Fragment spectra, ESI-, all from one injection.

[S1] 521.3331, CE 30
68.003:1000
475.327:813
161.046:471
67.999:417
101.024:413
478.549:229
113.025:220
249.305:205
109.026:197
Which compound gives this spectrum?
Best ion formula, uncertain: C26H49O10-. Some main peaks are unassigned, so the spectrum may be mixed. Eluted at 14.3 min.

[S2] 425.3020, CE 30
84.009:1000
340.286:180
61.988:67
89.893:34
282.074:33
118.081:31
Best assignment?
Ranked ion formulas (unconfirmed): C23H41N2O5- (score 0.87, explains 76%). Top candidate: [M-H]- of C23H42N2O5. If C23H41N2O5-: fragment formulas: 340.286 C20H38NO3-, 84.009 C3H2NO2-. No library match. Eluted at 14.3 min.

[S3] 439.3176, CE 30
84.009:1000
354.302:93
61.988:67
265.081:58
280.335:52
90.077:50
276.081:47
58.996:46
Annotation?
Ranked ion formulas (unconfirmed): C24H43N2O5- (score 0.80, explains 58%). Top candidate: [M-H]- of C24H44N2O5. If C24H43N2O5-: peaks explained: 354.302 C21H40NO3-, 84.009 C3H2NO2-. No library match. Eluted at 14.4 min.

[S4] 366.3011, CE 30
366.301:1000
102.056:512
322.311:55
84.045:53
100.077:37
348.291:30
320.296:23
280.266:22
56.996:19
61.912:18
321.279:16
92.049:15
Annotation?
Tentatively the lipid FA 18:1 amide of gamma-aminobutyric acid (C22H41NO3, [M-H]-). Eluted at 14.5 min.
Peak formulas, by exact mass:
m/z 84.045 C4H6NO-
m/z 100.077 C5H10NO-
m/z 102.056 C4H8NO2-
m/z 320.296 C21H38NO- (loss of CH2O2)
m/z 322.311 C21H40NO- (loss of CO2)
m/z 348.291 C22H38NO2- (loss of H2O)
m/z 366.301 precursor

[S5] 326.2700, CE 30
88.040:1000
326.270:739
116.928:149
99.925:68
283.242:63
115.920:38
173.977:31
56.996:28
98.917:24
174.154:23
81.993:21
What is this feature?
Tentatively Ala-C16:0, CCCCCCCCCCCCCCCC(=O)NC(C)C(=O)O or a related isomer (C19H37NO3, [M-H]-). Eluted at 14.5 min.
Candidates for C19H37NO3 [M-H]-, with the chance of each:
Ala-C16:0, CCCCCCCCCCCCCCCC(=O)NC(C)C(=O)O (0.57)
2-[hexadecanoyl(methyl)amino]acetic acid, CCCCCCCCCCCCCCCC(=O)N(C)CC(=O)O (0.07)
not listed (0.36)
Peak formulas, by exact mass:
m/z 88.040 C3H6NO2-
m/z 326.270 precursor

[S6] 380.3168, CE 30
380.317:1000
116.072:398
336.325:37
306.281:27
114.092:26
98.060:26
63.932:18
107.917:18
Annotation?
Tentatively the lipid FA 18:1 amide of valine (C23H43NO3, [M-H]-). Eluted at 14.6 min.
Peak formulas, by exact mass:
m/z 98.060 C5H8NO-
m/z 114.092 C6H12NO-
m/z 116.072 C5H10NO2-
m/z 306.281 C20H36NO- (loss of C3H6O2)
m/z 380.317 precursor

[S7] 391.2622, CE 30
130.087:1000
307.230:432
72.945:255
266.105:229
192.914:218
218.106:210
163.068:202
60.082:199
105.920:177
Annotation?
No formula scored well. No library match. Eluted at 14.8 min.

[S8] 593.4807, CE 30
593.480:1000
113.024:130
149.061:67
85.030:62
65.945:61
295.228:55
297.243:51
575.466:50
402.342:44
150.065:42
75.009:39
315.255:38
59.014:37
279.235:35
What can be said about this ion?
Likely formula C36H66O6 ([M-H]-, ion C36H65O6-). A better scan would help confirm this. Eluted at 16.1 min.
Peak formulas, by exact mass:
m/z 59.014 C2H3O2-
m/z 75.009 C2H3O3-
m/z 85.030 C4H5O2-
m/z 113.024 C5H5O3-
m/z 149.061 C9H9O2-
m/z 295.228 C18H31O3-
m/z 297.243 C18H33O3-
m/z 575.466 C36H63O5- (loss of H2O)
m/z 593.480 precursor

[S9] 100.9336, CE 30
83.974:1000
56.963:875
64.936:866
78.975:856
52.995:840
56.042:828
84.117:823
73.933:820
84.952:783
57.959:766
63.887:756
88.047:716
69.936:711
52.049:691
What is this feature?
Likely inorganic or metal-containing ion. Eluted at 18.2 min.

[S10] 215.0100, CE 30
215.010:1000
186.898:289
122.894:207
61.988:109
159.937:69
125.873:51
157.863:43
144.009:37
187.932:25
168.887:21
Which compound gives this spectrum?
Likely inorganic or metal-containing ion. Eluted at 19.1 min.

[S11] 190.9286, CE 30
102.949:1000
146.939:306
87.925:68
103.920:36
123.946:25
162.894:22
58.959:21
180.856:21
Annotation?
Likely inorganic or metal-containing ion. Eluted at 19.1 min.

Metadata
Instrument: Thermo Scientific Q Exactive Plus
